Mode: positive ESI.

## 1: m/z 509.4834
89.059; 1 | 105.070; 2 C8H9+ | 195.065; 1 | 405.421; 1 C27H53N2+ | 439.405; 2 C30H51N2+ (C5H10 lost) | 509.483; 100 precursor
C35H61N2+; most likely C35H61N2 as [M]+. No structure assigned. Likely class: Benzene and substituted derivatives. Estimated probability 0.78. Retention time: 202 s. CE 35.
Chance of each structure: 2-octadecyl-1-pentyl-4-(3-phenylpropyl)imidazole, CCCCCCCCCCCCCCCCCCc1nc(CCCc2ccccc2)cn1CCCCC as [M+H]+ 6%; CCCCCCCCCCCCCCCCCCCc1n(CCCCC)cc[n+]1CCc1ccccc1 as [M]+ (in silico) 5%; other 89%

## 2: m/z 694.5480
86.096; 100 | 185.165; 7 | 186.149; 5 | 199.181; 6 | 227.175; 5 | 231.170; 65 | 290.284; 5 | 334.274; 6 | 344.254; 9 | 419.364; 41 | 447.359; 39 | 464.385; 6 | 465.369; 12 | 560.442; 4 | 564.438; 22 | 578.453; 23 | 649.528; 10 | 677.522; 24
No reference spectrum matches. No confident formula. Neutral losses: NH3 to 677.522. Low-mass fragments fit 86.096 C5H12N+. Possible markers: 86.096 (leucine or isoleucine immonium). Retention time: 202 s. CE 35.

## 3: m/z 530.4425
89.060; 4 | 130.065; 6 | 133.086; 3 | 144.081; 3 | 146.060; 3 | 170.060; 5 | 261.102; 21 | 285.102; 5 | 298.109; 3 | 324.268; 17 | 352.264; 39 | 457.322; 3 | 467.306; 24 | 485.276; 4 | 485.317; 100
Tentative composition C30H60NO6+. A better scan would help confirm this. Much of the strong signal is not assigned to this ion. The spectrum may be mixed. Retention time: 203 s. CE 35.

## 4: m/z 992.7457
117.091; 12 C6H13O2+ | 131.070; 9 C6H11O3+ | 133.086; 100 | 134.089; 9 | 161.117; 11 C8H17O3+ | 177.112; 40 C8H17O4+ | 219.123; 6 C10H19O5+ | 221.138; 14 C10H21O5+ | 292.910; 7 | 297.315; 9 C20H41O+ | 341.341; 12 C22H45O2+ | 342.345; 19 | 385.370; 12 C27H47N+• | 386.372; 7 | 485.009; 6 | 858.541; 7 | 947.882; 6 | 976.723; 53
[M+NH4]+ of C50H102O17; a weak lead is CCCCCCCCCCCCCCCCCCOCCOCCOCCOCCOCCOCCOCCOCCOCCOCCOCCOCCOCCOCCOCCOCCO or something close to it. Likely class: Organooxygen compounds. Estimated probability 0.52. Retention time: 203 s. CE 35.
Chance of each structure for C50H102O17 [M+NH4]+: CCCCCCCCCCCCCCCCCCOCCOCCOCCOCCOCCOCCOCCOCCOCCOCCOCCOCCOCCOCCOCCOCCO 32%; CC(C)CCCCCCCCCCCCCCCOCCOCCOCCOCCOCCOCCOCCOCCOCCOCCOCCOCCOCCOCCOCCOCCO 5%; CCCCCCCCCCCCCCCCCCCOCC(CO)OCCOCCOCCOCCOCCOCCOCCOCCOCCOCCOCCOCCOCCOCCO (in silico) 3%; other 60%

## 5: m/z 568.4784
73.028; 10 C3H5O2+ | 73.065; 10 C4H9O+ | 83.086; 6 C6H11+ | 85.101; 14 C6H13+ | 87.044; 11 C4H7O2+ | 89.060; 100 | 97.101; 7 C7H13+ | 133.086; 58 | 161.133; 5 C12H17+ | 170.169; 6 | 177.112; 27 | 275.123; 5 | 313.311; 8 | 327.201; 20 C14H31O8+ | 357.337; 6 | 551.452; 37 C30H63O8+ (NH3 lost)
[M+NH4]+ of C30H62O8; a weak lead is CCCCCCCCCCCCCCCCOCCOCCOCCOCCOCCOCCOCCO or something close to it. Likely class: Organooxygen compounds. Estimated probability 0.69. The spectrum may be mixed. Retention time: 203 s. CE 35.
Chance of each structure for C30H62O8 [M+NH4]+: CCCCCCCCCCCCCCCCOCCOCCOCCOCCOCCOCCOCCO 69%; other 31%

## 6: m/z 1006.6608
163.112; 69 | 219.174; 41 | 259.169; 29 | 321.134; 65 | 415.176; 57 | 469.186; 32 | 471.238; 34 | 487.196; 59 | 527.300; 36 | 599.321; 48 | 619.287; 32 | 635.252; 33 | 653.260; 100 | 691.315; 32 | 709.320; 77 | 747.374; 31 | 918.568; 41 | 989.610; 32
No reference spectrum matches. No confident formula. Low-mass fragments fit 163.112 C11H15O+. Retention time: 203 s. CE 35.

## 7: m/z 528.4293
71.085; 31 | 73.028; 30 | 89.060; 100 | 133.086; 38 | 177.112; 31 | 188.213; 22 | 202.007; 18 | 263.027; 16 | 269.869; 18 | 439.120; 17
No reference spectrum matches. No confident formula. Low-mass fragments fit 89.060 C4H9O2+, 73.028 C3H5O2+, 71.085 C5H11+. Possible markers: 89.060 (polyethylene glycol unit). Retention time: 204 s. CE 35.

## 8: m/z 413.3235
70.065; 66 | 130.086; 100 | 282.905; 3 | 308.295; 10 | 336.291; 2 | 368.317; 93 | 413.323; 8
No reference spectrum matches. No confident formula. Low-mass fragments fit 130.086 C6H12NO2+, 70.065 C4H8N+. Possible markers: 70.065 (proline immonium). Retention time: 204 s. CE 35.

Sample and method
Organism or sample type: Homo sapiens
Acquired on: Obitrap ID-X Tribrid
Study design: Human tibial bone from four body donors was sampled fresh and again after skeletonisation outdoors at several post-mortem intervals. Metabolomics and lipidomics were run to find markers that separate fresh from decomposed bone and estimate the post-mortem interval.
Decomposition stage: Skeletonised
Material: tibial bone
Time: 834 days post-mortem
Clinical group: deceased body donor
Method: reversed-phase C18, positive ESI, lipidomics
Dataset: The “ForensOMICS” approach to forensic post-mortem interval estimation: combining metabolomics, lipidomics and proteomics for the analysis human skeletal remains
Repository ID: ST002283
